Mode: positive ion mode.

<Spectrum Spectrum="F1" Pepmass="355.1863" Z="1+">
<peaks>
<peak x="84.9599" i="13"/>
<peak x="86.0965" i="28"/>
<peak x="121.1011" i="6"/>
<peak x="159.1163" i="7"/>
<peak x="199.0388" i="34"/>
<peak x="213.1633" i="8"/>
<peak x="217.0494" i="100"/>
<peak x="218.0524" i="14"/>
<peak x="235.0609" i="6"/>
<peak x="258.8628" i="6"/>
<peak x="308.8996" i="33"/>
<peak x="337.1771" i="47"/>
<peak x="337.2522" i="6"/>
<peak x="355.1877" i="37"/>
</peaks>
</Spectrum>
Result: Losses from the precursor: H2O to 337.1771. Fragments with one fitting formula: 159.1163 C12H15+, 121.1011 C9H13+, 86.0965 C5H12N+. Commonly read as 86.0965 (leucine or isoleucine immonium), though other structures fit. RT 317 s.

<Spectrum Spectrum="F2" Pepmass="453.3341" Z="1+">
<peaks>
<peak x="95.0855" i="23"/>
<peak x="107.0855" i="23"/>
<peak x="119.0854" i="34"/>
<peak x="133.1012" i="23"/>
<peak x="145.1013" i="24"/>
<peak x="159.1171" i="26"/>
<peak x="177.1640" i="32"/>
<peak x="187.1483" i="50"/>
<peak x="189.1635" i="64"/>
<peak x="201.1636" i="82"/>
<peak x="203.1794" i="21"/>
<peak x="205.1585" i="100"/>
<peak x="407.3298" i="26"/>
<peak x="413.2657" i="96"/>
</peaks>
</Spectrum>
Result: Tentatively C=C(C)C1CCC2(C(=O)O)CCC3(C)C(CCC4C5(C)CCC(=O)C(C)(C)C5C(O)CC43C)C12 or a related isomer (C30H46O4, [M+H-H2O]+). Likely class: Prenol lipids. Confidence 0.54. RT 373 s.
Fragment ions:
  95.0855: C7H11+
  107.0855: C8H11+
  119.0854: C9H11+
  133.1012: C10H13+
  145.1013: C11H13+
  159.1171: C12H15+
  177.1640: C13H21+
  187.1483: C14H19+
  189.1635: C14H21+
  201.1636: C15H21+
  203.1794: C15H23+
  205.1585: C14H21O+
  407.3298: C29H43O+ loss of CH2O2
Possible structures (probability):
  C=C(C)C1CCC2(C(=O)O)CCC3(C)C(CCC4C5(C)CCC(=O)C(C)(C)C5C(O)CC43C)C12 as [M+H-H2O]+ (0.33)
  CC(C)C1C2CC3(CCC4(C)C(=CCC5C6(C)CCC(=O)C(C)(C)C6CCC54C)C13)C(=O)O2 as [M+H]+ (0.04)
  something else (0.63)

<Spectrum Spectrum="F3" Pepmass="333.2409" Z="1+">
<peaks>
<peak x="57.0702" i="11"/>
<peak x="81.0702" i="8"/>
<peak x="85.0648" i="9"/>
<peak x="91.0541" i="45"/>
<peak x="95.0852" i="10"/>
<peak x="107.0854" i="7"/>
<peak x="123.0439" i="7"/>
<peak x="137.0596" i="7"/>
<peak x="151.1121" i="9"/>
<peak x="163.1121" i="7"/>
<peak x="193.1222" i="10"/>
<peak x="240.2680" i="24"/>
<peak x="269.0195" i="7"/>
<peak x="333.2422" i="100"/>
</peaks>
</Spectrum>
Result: Ion C21H33O3+, likely [M+H]+ of C21H32O3; structure open. Confidence 0.85. RT 411 s.
Fragment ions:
  57.0702: C4H9+
  81.0702: C6H9+
  85.0648: C5H9O+
  91.0541: C7H7+
  95.0852: C7H11+
  107.0854: C8H11+
  123.0439: C7H7O2+
  137.0596: C8H9O2+ loss of C13H24O
  151.1121: C10H15O+ loss of C11H18O2
  163.1121: C11H15O+ loss of C10H18O2
  193.1222: C12H17O2+ loss of C9H16O
  333.2422: C21H33O3+ (precursor)
Possible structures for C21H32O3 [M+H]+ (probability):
  oxymetholone, CC12CC(=CO)C(=O)CC1CCC1C2CCC2(C)C1CCC2(C)O (0.20)
  14-(furan-3-yl)-3,7,11-trimethyltetradeca-6,11-dienoic acid, CC(=CCCc1ccoc1)CCCC(C)=CCCC(C)CC(=O)O (0.03)
  something else (0.77)

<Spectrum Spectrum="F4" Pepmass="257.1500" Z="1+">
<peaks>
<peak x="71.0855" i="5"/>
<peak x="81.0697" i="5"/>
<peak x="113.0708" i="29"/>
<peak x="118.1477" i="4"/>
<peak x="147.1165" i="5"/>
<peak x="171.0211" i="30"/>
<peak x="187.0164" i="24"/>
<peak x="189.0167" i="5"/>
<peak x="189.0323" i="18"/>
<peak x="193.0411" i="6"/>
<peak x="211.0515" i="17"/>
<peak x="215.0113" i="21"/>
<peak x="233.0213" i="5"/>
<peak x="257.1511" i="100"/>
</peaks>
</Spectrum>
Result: Ion formula probably C15H22NaO2+. Another ion of the same compound would help confirm this. RT 386 s.

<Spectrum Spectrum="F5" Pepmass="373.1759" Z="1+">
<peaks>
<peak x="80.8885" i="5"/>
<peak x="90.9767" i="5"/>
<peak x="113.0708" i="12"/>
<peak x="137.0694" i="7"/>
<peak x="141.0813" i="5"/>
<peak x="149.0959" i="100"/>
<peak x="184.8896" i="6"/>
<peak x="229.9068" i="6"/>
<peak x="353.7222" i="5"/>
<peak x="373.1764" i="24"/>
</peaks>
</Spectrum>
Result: Ion formula probably C20H30KO4+. Another ion of the same compound would help confirm this. Confidence 0.84. RT 437 s.
Fragment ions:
  149.0959: C10H13O+
  373.1764: C20H30KO4+ (precursor)

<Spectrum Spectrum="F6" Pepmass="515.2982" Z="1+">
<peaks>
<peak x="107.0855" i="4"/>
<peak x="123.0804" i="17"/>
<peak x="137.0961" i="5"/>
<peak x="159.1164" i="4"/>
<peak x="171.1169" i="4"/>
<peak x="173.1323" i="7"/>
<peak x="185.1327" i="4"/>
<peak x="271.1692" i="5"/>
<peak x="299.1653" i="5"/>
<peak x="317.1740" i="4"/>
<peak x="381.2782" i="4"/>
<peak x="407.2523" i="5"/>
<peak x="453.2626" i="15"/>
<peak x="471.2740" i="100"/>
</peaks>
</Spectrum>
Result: Ion formula probably C30H43O7+. Confidence 0.82. RT 306 s.
Fragment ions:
  107.0855: C8H11+
  123.0804: C8H11O+
  137.0961: C9H13O+
  159.1164: C12H15+
  171.1169: C13H15+
  173.1323: C13H17+
  185.1327: C14H17+
  271.1692: C18H23O2+
  317.1740: C19H25O4+ loss of C11H18O3
  453.2626: C28H37O5+ loss of C2H6O2
  471.2740: C28H39O6+ loss of C2H4O

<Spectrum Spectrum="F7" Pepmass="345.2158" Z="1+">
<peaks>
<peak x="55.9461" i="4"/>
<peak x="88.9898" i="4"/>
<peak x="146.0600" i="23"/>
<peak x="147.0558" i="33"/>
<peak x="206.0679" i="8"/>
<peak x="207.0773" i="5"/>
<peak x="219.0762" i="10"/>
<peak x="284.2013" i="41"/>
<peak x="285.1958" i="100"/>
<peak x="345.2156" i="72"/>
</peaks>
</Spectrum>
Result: Ion C20H29N2O3+, likely [M+H]+ of C20H28N2O3; structure open. This scan alone may not settle the call. Confidence 0.80. RT 342 s.
Fragment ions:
  146.0600: C9H8NO+ loss of C11H21NO2
  147.0558: C8H7N2O+ loss of C12H22O2
  219.0762: C11H11N2O3+ loss of C9H18
  284.2013: C19H26NO+ loss of CH3NO2
  285.1958: C18H25N2O+ loss of C2H4O2
  345.2156: C20H29N2O3+ (precursor)

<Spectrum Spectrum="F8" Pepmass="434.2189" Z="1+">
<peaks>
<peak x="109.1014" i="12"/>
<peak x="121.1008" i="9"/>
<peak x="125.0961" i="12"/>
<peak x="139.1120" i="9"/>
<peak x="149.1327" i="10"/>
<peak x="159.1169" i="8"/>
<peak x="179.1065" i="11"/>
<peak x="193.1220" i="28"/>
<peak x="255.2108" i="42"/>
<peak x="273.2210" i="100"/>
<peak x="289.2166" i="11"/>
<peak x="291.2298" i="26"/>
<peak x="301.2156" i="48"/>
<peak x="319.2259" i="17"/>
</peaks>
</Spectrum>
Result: Ion C20H36NO7S+, likely [M+NH4]+ of C20H32O7S; structure open. Confidence 0.76. RT 305 s.
Fragment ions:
  109.1014: C8H13+
  121.1008: C9H13+
  125.0961: C8H13O+
  139.1120: C9H15O+
  149.1327: C11H17+
  159.1169: C12H15+
  179.1065: C11H15O2+
  193.1220: C12H17O2+
  255.2108: C19H27+ loss of CH9NO7S
  273.2210: C19H29O+ loss of CH7NO6S
  289.2166: C19H29O2+ loss of CH7NO5S

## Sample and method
Sample origin: Mandrillus sphinx
MS platform: Q Exactive
Material: feces
Method: LC-MS/MS, Q Exactive, DDA
Extract: 50% methanol
Dataset: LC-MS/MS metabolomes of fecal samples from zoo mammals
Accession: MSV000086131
